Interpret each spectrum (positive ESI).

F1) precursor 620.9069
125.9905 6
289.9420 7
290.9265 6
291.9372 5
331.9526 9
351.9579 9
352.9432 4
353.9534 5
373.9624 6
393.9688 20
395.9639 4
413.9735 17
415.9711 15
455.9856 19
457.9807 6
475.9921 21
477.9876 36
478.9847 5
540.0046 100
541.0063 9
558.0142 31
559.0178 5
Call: Reads as inorganic or metal-containing ion. (p = 0.80). Retention time: 102 s.

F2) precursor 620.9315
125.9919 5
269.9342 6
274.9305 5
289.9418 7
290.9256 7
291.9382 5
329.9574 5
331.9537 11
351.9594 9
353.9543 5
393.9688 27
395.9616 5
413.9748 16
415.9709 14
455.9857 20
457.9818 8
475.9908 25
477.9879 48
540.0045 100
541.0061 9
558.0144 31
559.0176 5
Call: Reads as inorganic or metal-containing ion. (p = 0.80). Retention time: 189 s.

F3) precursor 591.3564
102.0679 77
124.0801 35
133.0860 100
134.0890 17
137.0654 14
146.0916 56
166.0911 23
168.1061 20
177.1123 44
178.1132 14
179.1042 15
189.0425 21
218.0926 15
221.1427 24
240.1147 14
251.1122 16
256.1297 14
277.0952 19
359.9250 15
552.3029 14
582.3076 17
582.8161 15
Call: Best ion formula, uncertain: C26H55O14+. The call may need more than this one scan. Some main peaks are unassigned, so the spectrum may be mixed. Retention time: 382 s.

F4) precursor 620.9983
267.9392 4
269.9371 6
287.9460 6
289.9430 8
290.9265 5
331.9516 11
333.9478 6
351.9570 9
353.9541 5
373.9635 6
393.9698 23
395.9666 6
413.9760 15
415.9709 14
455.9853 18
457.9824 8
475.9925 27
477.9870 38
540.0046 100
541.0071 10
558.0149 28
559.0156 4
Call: Reads as inorganic or metal-containing ion. (p = 0.80). Retention time: 478 s.

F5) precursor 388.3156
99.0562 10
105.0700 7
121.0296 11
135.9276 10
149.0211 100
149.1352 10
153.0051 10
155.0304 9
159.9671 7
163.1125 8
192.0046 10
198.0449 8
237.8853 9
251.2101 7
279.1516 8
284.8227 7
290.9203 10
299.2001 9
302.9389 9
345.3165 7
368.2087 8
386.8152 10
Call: By mass alone: 163.1125 C11H15O+, 105.0700 C8H9+, 99.0562 C4H7N2O+. Retention time: 766 s.

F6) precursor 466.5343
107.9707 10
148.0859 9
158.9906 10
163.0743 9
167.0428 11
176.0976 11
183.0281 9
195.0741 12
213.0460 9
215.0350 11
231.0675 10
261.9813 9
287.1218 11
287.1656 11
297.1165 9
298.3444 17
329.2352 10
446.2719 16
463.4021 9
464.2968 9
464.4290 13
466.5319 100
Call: Best ion formula, uncertain: C32H68N+. Retention time: 811 s.

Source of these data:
MS platform: maXis
Method: aqueous extract, maXis
Run type: blank
Title: Human dataset
